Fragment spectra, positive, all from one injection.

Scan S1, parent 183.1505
72.081 999 C4H10N+;
93.069 111 C7H9+ (C3H10N2O lost);
95.087 141 C7H11+ (C3H8N2O lost);
97.969 143;
113.963 86;
123.082 650;
124.085 55;
126.093 88 C7H12NO+ (C3H7N lost);
136.076 307;
137.078 112
ID: The ion is C10H19N2O+. A better scan would help confirm this. Confidence 0.92. Eluted at 4.2 min.

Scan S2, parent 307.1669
108.044 358 C6H6NO+;
122.060 999 C7H8NO+;
138.092 654 C8H12NO+;
140.107 341 C8H14NO+;
150.056 600 C8H8NO2+;
164.071 342 C9H10NO2+;
202.124 337 C13H16NO+;
230.119 310 C14H16NO2+ (C2H7NO2 lost);
244.135 264 C15H18NO2+ (CH5NO2 lost);
272.130 257 C16H18NO3+ (H2O + NH3 lost)
ID: C16H23N2O4+; most likely C16H22N2O4 as [M+H]+. No structure assigned. Confidence 0.90. Eluted at 4.3 min.

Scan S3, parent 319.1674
106.065 88 C7H8N+;
134.062 213 C8H8NO+;
135.068 96;
148.076 999 C9H10NO+;
149.082 94;
166.088 672 C9H12NO2+;
176.072 223 C10H10NO2+;
180.104 82 C10H14NO2+;
194.083 438 C10H12NO3+;
258.116 117
ID: C17H23N2O4+; most likely C17H22N2O4 as [M+H]+. No structure assigned. Confidence 0.84. Eluted at 4.3 min.

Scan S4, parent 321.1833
83.086 151 C6H11+;
108.081 691 C7H10N+;
126.092 310 C7H12NO+;
136.077 667 C8H10NO+;
150.092 999 C9H12NO+;
168.103 748 C9H14NO2+;
178.087 400 C10H12NO2+;
196.098 218 C10H14NO3+;
233.167 106 C14H21N2O+ (C3H4O3 lost);
275.177 93 C16H23N2O2+ (CH2O2 lost)
ID: C17H25N2O4+; most likely C17H24N2O4 as [M+H]+. No structure assigned. A better scan would help confirm this. Confidence 0.76. Eluted at 4.4 min.

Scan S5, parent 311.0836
92.050 200 C6H6N+ (piece *c1ccc(N)cc1);
108.045 390 C6H6NO+;
154.062 114;
155.069 64 C8H11O3+;
156.012 315 C6H6NO2S+ (piece *S(=O)(=O)c1ccc(N)cc1);
156.078 999;
173.060 83;
218.025 85;
245.106 102 C12H13N4O2+ (H2O2S lost);
311.084 150 C12H15N4O4S+ precursor
ID: [M+H]+ of C12H14N4O4S, probably Sulfadimethoxine, COc1cc(NS(=O)(=O)c2ccc(N)cc2)nc(OC)n1. Confidence 0.79. Eluted at 4.4 min.
Candidates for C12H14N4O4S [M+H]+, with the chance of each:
Sulfadimethoxine, COc1cc(NS(=O)(=O)c2ccc(N)cc2)nc(OC)n1, p=0.79
sulphamoprine, COc1cc(OC)nc(NS(=O)(=O)c2ccc(N)cc2)n1, p=0.09
Sulfadoxine, COc1ncnc(NS(=O)(=O)c2ccc(N)cc2)c1OC, p=0.05
something else, p=0.07

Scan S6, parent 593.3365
343.168 999;
344.175 730 C22H22N3O+;
345.178 156;
466.237 59;
467.244 52 C28H35O6+;
468.253 133;
469.259 120 C28H37O6+;
470.266 40;
591.322 114;
593.337 278 C33H45N4O6+ precursor
ID: C33H45N4O6+; most likely C33H44N4O6 as [M+H]+. No structure assigned. Confidence 0.88. Eluted at 4.5 min.
Candidates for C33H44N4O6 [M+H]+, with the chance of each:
CCC1=C(C)C(=O)NC1CC1=NC(=Cc2[nH]c(CC3NC(=O)C(CC)C3C)c(C)c2CCC(=O)O)C(CCC(=O)O)=C1C (in silico), p=0.12
CCC=C(C)C(Cc1[nH]c(C=C2N=C(CC3NC(=O)C(C)=C3CC)C(C)=C2CCC(=O)O)c(CCC(=O)O)c1C)NC=O, p=0.04
something else, p=0.84

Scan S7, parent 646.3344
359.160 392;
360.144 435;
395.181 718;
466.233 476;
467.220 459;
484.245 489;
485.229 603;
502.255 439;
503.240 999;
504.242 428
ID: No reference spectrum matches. Formula candidates: C31H53NO11P+ (score 0.79, explains 96%); C38H48NO8+ (score 0.09, explains 96%). The first would be C31H52NO11P as [M+H]+. If C31H53NO11P+: fragments: 503.240 C24H40O9P+, 502.255 C24H41NO8P+, 485.229 C24H38O8P+, 484.245 C24H39NO7P+, 467.220 C24H36O7P+, 395.181 C17H32O8P+, 360.144 C12H27NO9P+, 359.160 C17H28O6P+. Eluted at 4.5 min.

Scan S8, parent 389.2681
133.100 245 C10H13+;
145.102 240 C11H13+;
157.101 401 C12H13+;
159.116 383 C12H15+;
171.116 279 C13H15+;
197.131 441 C15H17+;
211.147 387 C16H19+;
335.238 317 C24H31O+ (3 H2O lost);
353.247 999 C24H33O2+ (2 H2O lost);
371.257 416 C24H35O3+ (H2O lost)
ID: Tentatively 1beta-Hydroxycholic acid, CC(CCC(=O)O)C1CCC2C3C(O)CC4CC(O)CC(O)C4(C)C3CC(O)C12C or a related isomer (C24H40O6, [M+H-2H2O]+). Confidence 0.58. Eluted at 4.5 min.

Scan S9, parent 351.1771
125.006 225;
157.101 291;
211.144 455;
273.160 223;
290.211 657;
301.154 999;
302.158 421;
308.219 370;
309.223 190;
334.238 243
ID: Best ion formula, uncertain: C17H28NaO6+. This spectrum alone may not be enough to confirm it. Much of the strong signal is not assigned to this ion. Eluted at 4.6 min.

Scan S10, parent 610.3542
168.100 273;
180.100 144;
293.183 53;
301.152 53;
303.168 196;
358.173 56;
359.179 45 C23H23N2O2+;
485.271 61;
608.338 115;
610.354 999 C33H48N5O6+ precursor
ID: Best ion formula, uncertain: C33H48N5O6+. This ion alone may not settle the call. Confidence 0.73. Eluted at 4.6 min.

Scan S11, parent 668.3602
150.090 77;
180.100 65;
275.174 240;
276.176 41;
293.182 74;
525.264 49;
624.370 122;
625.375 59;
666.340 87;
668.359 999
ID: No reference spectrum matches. Formula: undetermined. Neutral losses: CO2 to 624.370. Eluted at 4.6 min.

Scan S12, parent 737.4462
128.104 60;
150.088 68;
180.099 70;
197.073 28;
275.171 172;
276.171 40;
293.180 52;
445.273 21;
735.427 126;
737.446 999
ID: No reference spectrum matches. Formula: undetermined. Eluted at 4.7 min.

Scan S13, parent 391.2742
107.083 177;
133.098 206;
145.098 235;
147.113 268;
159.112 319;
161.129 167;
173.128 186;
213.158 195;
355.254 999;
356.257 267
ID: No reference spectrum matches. Formula candidates: C18H39N4O3S+ (score 0.25, explains 96%). Neutral losses: 2 H2O to 355.254. Eluted at 4.7 min.

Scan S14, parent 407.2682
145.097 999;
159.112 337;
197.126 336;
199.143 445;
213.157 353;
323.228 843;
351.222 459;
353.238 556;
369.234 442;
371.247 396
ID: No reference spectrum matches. Formula candidates: C26H35N2O2+ (score 0.11, explains 95%). Neutral losses: 2 H2O to 371.247, 3 H2O to 353.238. Eluted at 4.8 min.

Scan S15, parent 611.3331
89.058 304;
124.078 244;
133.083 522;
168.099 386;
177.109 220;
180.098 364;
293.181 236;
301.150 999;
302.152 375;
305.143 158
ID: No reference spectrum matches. Formula: undetermined. Eluted at 5.0 min.

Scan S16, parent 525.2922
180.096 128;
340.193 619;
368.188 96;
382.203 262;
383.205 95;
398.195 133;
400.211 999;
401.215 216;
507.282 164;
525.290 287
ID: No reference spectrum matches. Formula candidates: C25H41N4O8+ (score 0.16, explains 97%). Neutral losses: H2O to 507.282. Eluted at 5.1 min.

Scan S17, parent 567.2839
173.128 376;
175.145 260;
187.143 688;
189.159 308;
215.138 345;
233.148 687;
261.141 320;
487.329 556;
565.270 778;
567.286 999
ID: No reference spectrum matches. Formula: undetermined. Neutral losses: SO3 to 487.329. Eluted at 5.3 min.

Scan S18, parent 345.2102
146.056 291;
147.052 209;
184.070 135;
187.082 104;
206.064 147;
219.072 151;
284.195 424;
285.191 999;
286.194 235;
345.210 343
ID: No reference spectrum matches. Formula candidates: C15H29N4O5+ (score 0.12, explains 93%). Eluted at 5.4 min.

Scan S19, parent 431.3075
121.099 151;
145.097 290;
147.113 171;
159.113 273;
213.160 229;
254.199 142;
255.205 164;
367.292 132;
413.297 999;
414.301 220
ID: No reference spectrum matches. Formula: undetermined. Neutral losses: H2O to 413.297, CH2O2 + H2O to 367.292. Eluted at 5.5 min.

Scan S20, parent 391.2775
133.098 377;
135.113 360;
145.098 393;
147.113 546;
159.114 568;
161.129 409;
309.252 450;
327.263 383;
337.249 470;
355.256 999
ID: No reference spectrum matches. Formula candidates: C19H39N2O6+ (score 0.23, explains 92%). Neutral losses: 2 H2O to 355.256, CH2O2 + H2O to 327.263. Eluted at 5.6 min.

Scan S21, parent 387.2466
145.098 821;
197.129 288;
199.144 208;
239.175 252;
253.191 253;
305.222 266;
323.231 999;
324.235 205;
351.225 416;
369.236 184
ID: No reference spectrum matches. Formula candidates: C19H35N2O6+ (score 0.22, explains 100%). Neutral losses: H2O to 369.236, 2 H2O to 351.225, CH2O2 + H2O to 323.231. Eluted at 5.6 min.

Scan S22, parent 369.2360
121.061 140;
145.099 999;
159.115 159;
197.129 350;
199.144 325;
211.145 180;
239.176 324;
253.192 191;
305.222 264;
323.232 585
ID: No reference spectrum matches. Formula candidates: C19H33N2O5+ (score 0.42, explains 96%). Neutral losses: CH2O2 to 323.232. Eluted at 5.6 min.

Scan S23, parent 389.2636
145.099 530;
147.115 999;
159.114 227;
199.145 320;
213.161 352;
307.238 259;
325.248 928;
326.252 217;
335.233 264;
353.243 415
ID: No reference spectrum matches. Formula candidates: C19H37N2O6+ (score 0.34, explains 92%). Neutral losses: 2 H2O to 353.243, 3 H2O to 335.233, CH2O2 + H2O to 325.248. Eluted at 5.8 min.

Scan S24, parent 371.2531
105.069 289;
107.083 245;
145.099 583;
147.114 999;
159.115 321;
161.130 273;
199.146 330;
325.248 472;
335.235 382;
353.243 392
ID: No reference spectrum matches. Formula candidates: C19H35N2O5+ (score 0.72, explains 100%). The first would be C19H34N2O5 as [M+H]+. If C19H35N2O5+: fragment formulas: 353.243 C19H33N2O4+, 335.235 C19H31N2O3+, 325.248 C18H33N2O3+, 161.130 C7H17N2O2+, 159.115 C7H15N2O2+, 147.114 C6H15N2O2+, 145.099 C6H13N2O2+, 107.083 C3H11N2O2+, 105.069 C8H9+. Neutral losses: H2O to 353.243, CH2O2 to 325.248. Eluted at 5.8 min.

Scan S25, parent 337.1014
77.038 14 C6H5+ phenyl;
105.032 187;
106.035 35;
149.057 112 C7H10NaO2+;
150.061 23;
160.989 39;
178.998 37;
197.010 50;
215.020 32;
337.101 999 C18H18NaO5+ precursor
ID: [M+Na]+ of C18H18O5, probably Diethylene glycol dibenzoate, O=C(OCCOCCOC(=O)c1ccccc1)c1ccccc1. This ion alone may not settle the call. Confidence 0.77. Eluted at 6.0 min.

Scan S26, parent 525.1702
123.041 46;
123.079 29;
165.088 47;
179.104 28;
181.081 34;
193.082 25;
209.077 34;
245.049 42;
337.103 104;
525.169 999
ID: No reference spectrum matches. Formula: undetermined. Eluted at 6.1 min.

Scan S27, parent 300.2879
95.049 109 C6H7O+;
95.084 193;
97.062 96;
109.102 139 C8H13+;
123.078 149;
252.268 561 C17H34N+ (CH4O2 lost);
253.270 110;
264.269 402 C18H34N+ (2 H2O lost);
282.278 999 C18H36NO+ (H2O lost);
283.280 154
ID: Best ion formula, uncertain: C18H38NO2+. A better scan would help confirm this. Confidence 0.68. Eluted at 6.1 min.

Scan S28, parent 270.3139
102.128 40 C6H16N+;
105.067 28;
109.100 26;
114.126 25;
135.079 27;
147.080 28;
184.206 27 C12H26N+ (C6H14 lost);
186.220 317 C12H28N+ (C6H12 lost);
187.226 36;
270.314 999 C18H40N+ precursor
ID: Best ion formula, uncertain: C18H40N+. A better scan would help confirm this. Confidence 0.84. Eluted at 6.1 min.

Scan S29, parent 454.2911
95.085 104 C7H11+;
123.040 87;
135.080 123 C9H11O+;
165.088 85;
175.111 224 C12H15O+;
193.081 103;
209.077 185;
313.272 999 C19H37O3+;
314.277 183;
351.206 89 C20H32O3P+
ID: Best ion formula, uncertain: C21H45NO7P+. Confidence 0.76. Eluted at 6.2 min.

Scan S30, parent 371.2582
107.085 372 C8H11+;
109.100 341 C8H13+;
121.100 374;
123.079 344;
161.096 506 C11H13O+;
163.111 370 C11H15O+;
175.112 440 C12H15O+;
217.158 367 C15H21O+;
235.169 840 C15H23O2+;
371.259 999 C24H35O3+ precursor
ID: Likely 3-oxochola-4,6-dien-24-oate, CC(CCC(=O)O)C1CCC2C3C=CC4=CC(=O)CCC4(C)C3CCC12C or a close isomer (C24H34O3, [M+H]+). Confidence 0.83. Eluted at 6.4 min.
Candidates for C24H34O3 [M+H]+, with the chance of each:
3-oxochola-4,6-dien-24-oate, CC(CCC(=O)O)C1CCC2C3C=CC4=CC(=O)CCC4(C)C3CCC12C, p=0.42
C=CCC1CC2=CC(=O)CCC2(C)C2CCC3(C)C(CC(=O)O)CCC3C12, p=0.03
something else, p=0.55

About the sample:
Sample origin: Homo sapiens
MS platform: maXis
Method: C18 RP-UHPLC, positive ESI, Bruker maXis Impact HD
Material: feces (swab extract)
Extract: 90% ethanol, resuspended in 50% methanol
Dataset: feeding study
